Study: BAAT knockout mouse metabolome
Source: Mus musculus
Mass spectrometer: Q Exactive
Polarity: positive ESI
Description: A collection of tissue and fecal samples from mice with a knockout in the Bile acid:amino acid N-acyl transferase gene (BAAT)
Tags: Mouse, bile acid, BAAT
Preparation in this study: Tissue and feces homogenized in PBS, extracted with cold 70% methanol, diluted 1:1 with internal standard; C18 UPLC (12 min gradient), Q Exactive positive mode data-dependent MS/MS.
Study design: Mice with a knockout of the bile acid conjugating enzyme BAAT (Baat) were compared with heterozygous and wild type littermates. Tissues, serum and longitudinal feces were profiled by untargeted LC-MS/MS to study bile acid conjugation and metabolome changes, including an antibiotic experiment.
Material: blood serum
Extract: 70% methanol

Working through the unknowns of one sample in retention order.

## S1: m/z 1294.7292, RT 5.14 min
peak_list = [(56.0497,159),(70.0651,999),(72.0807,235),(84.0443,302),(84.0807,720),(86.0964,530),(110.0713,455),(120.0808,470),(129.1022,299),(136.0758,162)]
By mass alone: 110.0713 C5H8N3+, 86.0964 C5H12N+, 84.0807 C5H10N+, 84.0443 C4H6NO+, 72.0807 C4H10N+, 70.0651 C4H8N+, 56.0497 C3H6N+. Often a marker: 110.0713 (histidine immonium), 86.0964 (leucine or isoleucine immonium), 84.0807 (lysine or pipecolate immonium); isomers are possible.

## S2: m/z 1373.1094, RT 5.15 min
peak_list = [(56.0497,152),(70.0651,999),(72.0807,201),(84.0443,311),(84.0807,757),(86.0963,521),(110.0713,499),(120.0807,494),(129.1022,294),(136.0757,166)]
By mass alone: 110.0713 C5H8N3+, 86.0963 C5H12N+, 84.0807 C5H10N+, 84.0443 C4H6NO+, 72.0807 C4H10N+, 70.0651 C4H8N+, 56.0497 C3H6N+. Often a marker: 110.0713 (histidine immonium), 86.0963 (leucine or isoleucine immonium), 84.0807 (lysine or pipecolate immonium); isomers are possible.

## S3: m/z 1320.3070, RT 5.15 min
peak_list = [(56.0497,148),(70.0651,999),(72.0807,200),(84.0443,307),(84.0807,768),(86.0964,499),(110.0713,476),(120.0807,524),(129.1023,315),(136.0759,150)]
By mass alone: 110.0713 C5H8N3+, 86.0964 C5H12N+, 84.0807 C5H10N+, 84.0443 C4H6NO+, 72.0807 C4H10N+, 70.0651 C4H8N+, 56.0497 C3H6N+. Often a marker: 110.0713 (histidine immonium), 86.0964 (leucine or isoleucine immonium), 84.0807 (lysine or pipecolate immonium); isomers are possible.

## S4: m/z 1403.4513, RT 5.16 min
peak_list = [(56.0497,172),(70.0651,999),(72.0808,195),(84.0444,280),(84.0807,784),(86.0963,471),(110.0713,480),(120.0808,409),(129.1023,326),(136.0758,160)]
By mass alone: 110.0713 C5H8N3+, 86.0963 C5H12N+, 84.0807 C5H10N+, 84.0444 C4H6NO+, 72.0808 C4H10N+, 70.0651 C4H8N+, 56.0497 C3H6N+. Often a marker: 110.0713 (histidine immonium), 86.0963 (leucine or isoleucine immonium), 84.0807 (lysine or pipecolate immonium); isomers are possible.

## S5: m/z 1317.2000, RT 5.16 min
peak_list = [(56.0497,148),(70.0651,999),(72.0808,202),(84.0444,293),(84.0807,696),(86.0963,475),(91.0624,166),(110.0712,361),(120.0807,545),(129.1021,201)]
By mass alone: 110.0712 C5H8N3+, 86.0963 C5H12N+, 84.0807 C5H10N+, 84.0444 C4H6NO+, 72.0808 C4H10N+, 70.0651 C4H8N+, 56.0497 C3H6N+. Often a marker: 110.0712 (histidine immonium), 86.0963 (leucine or isoleucine immonium), 84.0807 (lysine or pipecolate immonium); isomers are possible.

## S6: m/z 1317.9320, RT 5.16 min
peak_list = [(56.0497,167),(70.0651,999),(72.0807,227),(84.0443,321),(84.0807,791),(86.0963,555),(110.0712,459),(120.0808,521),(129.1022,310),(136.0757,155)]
By mass alone: 110.0712 C5H8N3+, 86.0963 C5H12N+, 84.0807 C5H10N+, 84.0443 C4H6NO+, 72.0807 C4H10N+, 70.0651 C4H8N+, 56.0497 C3H6N+. Often a marker: 110.0712 (histidine immonium), 86.0963 (leucine or isoleucine immonium), 84.0807 (lysine or pipecolate immonium); isomers are possible.

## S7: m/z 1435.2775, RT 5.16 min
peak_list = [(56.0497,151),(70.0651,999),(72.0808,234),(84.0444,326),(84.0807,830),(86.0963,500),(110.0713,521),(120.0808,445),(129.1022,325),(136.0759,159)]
By mass alone: 110.0713 C5H8N3+, 86.0963 C5H12N+, 84.0807 C5H10N+, 84.0444 C4H6NO+, 72.0808 C4H10N+, 70.0651 C4H8N+, 56.0497 C3H6N+. Often a marker: 110.0713 (histidine immonium), 86.0963 (leucine or isoleucine immonium), 84.0807 (lysine or pipecolate immonium); isomers are possible.

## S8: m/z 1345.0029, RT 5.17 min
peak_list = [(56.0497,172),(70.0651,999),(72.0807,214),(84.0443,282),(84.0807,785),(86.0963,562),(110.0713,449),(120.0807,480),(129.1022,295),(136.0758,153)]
By mass alone: 110.0713 C5H8N3+, 86.0963 C5H12N+, 84.0807 C5H10N+, 84.0443 C4H6NO+, 72.0807 C4H10N+, 70.0651 C4H8N+, 56.0497 C3H6N+. Often a marker: 110.0713 (histidine immonium), 86.0963 (leucine or isoleucine immonium), 84.0807 (lysine or pipecolate immonium); isomers are possible.
